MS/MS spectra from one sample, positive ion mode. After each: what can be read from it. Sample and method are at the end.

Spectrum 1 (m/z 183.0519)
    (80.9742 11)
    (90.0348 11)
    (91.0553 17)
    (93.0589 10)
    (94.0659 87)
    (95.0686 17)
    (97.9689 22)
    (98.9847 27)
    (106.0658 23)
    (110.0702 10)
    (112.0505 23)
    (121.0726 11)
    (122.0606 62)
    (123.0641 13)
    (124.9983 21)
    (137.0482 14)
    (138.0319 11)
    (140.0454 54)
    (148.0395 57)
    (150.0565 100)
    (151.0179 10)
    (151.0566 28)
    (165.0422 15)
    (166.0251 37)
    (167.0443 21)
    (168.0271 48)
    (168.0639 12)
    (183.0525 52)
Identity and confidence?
C6H7N4O3+; most likely C6H6N4O3 as [M+H]+. No structure assigned. Some main peaks are unassigned, so the spectrum may be mixed. Observed at 0.5 min.

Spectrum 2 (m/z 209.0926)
    (91.0548 30) (C7H7+)
    (93.0514 10)
    (94.0661 26) (C6H8N+)
    (97.0286 20) (C5H5O2+)
    (98.9738 9)
    (100.0764 10) (C5H10NO+)
    (101.9544 8)
    (104.0478 9)
    (111.0081 9) (C5H3O3+ (C5H10N2 lost))
    (116.0470 9)
    (117.0597 8)
    (118.0659 48) (C8H8N+ (C2H5NO3 lost))
    (119.0145 8)
    (119.0687 14)
    (120.0441 51) (C7H6NO+ (C3H7NO2 lost))
    (121.0486 8)
    (128.9877 10)
    (130.0658 8) (C9H8N+ (CH5NO3 lost))
    (132.0461 22) (C8H6NO+ (C2H7NO2 lost))
    (136.0761 8) (C8H10NO+ (C2H3NO2 lost))
    (139.0026 14)
    (146.0622 100)
    (150.9810 10)
    (161.0151 9)
    (165.0123 10)
    (174.0542 24) (C10H8NO2+ (H2O + NH3 lost))
    (182.9012 12)
    (205.9336 8)
Best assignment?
Ion formula C10H13N2O3+; adduct and structure open. Observed at 0.6 min.

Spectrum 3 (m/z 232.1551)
    (48.0000 9)
    (85.0296 100) (C4H5O2+)
    (85.0856 8)
    (86.0295 8)
    (87.0441 7) (C4H7O2+)
    (97.0276 8) (C5H5O2+)
    (98.9738 10)
    (103.0351 8)
    (112.9924 8)
    (120.0098 8)
    (129.0805 9)
    (130.0898 9)
    (132.0343 10)
    (135.9528 7)
    (144.1021 17) (C7H14NO2+ (C4H8O2 lost))
    (144.9796 8)
    (145.1113 9)
    (162.8947 8)
    (168.9268 8)
    (172.0987 8) (C8H14NO3+ (C3H8O lost))
    (173.1016 10)
    (176.9821 8)
    (180.9375 8)
    (188.9178 8)
    (191.0430 8)
    (192.9601 8)
    (197.9484 8)
    (232.1558 9) (precursor)
Best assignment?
Best ion formula, uncertain: C11H22NO4+. Observed at 0.8 min.

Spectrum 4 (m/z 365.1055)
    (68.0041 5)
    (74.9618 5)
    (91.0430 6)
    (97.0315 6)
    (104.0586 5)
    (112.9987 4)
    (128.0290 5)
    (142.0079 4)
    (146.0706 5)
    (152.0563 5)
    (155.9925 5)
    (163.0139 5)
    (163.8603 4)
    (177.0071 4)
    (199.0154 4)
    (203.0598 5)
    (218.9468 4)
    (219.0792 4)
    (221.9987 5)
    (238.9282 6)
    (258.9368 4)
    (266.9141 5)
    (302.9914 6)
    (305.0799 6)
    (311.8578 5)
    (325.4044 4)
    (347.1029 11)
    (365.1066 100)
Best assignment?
Best ion formula, uncertain: C12H22NaO11+. This scan alone may not settle the call. Observed at 1.0 min.

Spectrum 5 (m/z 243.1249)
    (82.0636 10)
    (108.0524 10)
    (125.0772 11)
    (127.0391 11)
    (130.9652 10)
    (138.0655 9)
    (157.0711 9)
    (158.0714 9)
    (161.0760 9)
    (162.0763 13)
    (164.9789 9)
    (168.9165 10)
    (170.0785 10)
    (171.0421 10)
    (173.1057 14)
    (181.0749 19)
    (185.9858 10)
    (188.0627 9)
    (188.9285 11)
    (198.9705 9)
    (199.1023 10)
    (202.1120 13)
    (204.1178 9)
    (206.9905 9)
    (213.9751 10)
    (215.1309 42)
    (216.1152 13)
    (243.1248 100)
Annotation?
Best ion formula, uncertain: C13H15N4O+. This scan alone may not settle the call. Observed at 0.8 min.

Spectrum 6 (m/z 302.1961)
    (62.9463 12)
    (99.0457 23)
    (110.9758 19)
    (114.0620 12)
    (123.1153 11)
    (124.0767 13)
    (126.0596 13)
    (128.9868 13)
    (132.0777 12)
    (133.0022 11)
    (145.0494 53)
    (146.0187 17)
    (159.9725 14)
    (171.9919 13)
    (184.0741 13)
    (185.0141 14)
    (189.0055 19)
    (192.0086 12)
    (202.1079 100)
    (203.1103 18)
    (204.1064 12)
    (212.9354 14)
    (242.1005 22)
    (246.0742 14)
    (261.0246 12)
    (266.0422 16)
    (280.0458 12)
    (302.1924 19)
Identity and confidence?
Best ion formula, uncertain: C15H28NO5+. Some main peaks are unassigned, so the spectrum may be mixed. Observed at 0.7 min.

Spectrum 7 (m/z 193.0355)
    (83.0878 3)
    (87.0087 17) (C3H3O3+)
    (88.0111 4)
    (92.9975 3)
    (99.0074 3)
    (99.0492 4)
    (102.9523 4)
    (105.0179 9) (C3H5O4+ (C3H4O3 lost))
    (105.1361 2)
    (107.9181 3)
    (110.9771 3)
    (111.0081 100) (C5H3O3+ (CH6O4 lost))
    (112.0117 12)
    (113.0115 3)
    (115.0033 3)
    (116.9352 3)
    (119.0137 4)
    (125.0261 4)
    (129.0177 22) (C5H5O4+ (CH2O2 + H2O lost))
    (132.0456 3)
    (136.0626 11)
    (139.0036 39)
    (139.0669 3)
    (140.0072 3)
    (143.0306 3)
    (157.9449 3)
    (169.0715 3)
    (190.0907 3)
What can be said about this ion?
[M+H]+ of C6H8O7, probably Citric acid, O=C(O)CC(O)(CC(=O)O)C(=O)O. Likely class: Carboxylic acids and derivatives. Observed at 0.4 min.
Chance of each structure for C6H8O7 [M+H]+: 0.73 Citric acid, O=C(O)CC(O)(CC(=O)O)C(=O)O | 0.11 2-(dioxiran-3-ylmethyl)-2-hydroxybutanedioic acid, O=C(O)CC(O)(CC1OO1)C(=O)O | 0.16 none of these

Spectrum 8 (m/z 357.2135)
    (84.0455 7) (C4H6NO+)
    (84.0818 32) (C5H10N+)
    (85.0270 19)
    (91.0388 10) (C3H7O3+)
    (97.0285 8) (C5H5O2+)
    (100.0506 6) (C3H6N3O+)
    (112.0737 9)
    (115.0334 7)
    (126.8958 6)
    (127.0432 7)
    (129.1028 100) (C6H13N2O+)
    (145.0469 11)
    (145.9674 7)
    (147.1104 6)
    (147.9918 8)
    (157.0938 6)
    (162.0131 7)
    (163.0609 6)
    (195.1142 7) (C10H15N2O2+)
    (210.9763 6)
    (229.1569 7) (C11H21N2O3+)
    (229.1971 7)
    (232.9591 7)
    (240.1362 25)
    (256.1641 6) (C12H22N3O3+)
    (258.1425 11)
    (276.9576 6)
    (357.2141 13) (precursor)
Annotation?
Ion formula C16H29N4O5+; adduct and structure open. This scan alone may not settle the call. Observed at 0.8 min.
Chance of each structure: 0.16 Glu-Lys-Val, CC(C)C(NC(=O)C(CCCCN)NC(=O)C(N)CCC(=O)O)C(=O)O as [M+H-H2O]+ | 0.10 CC(C)C(NC(=O)C(CCCCN)NC(=O)C1CCC(=O)N1)C(=O)O as [M+H]+ (in silico) | 0.74 none of these

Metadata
Sample origin: Homo sapiens
Instrument: maXis
Method: RPLC positive mode, maXis impact HD
Material: breast milk
Data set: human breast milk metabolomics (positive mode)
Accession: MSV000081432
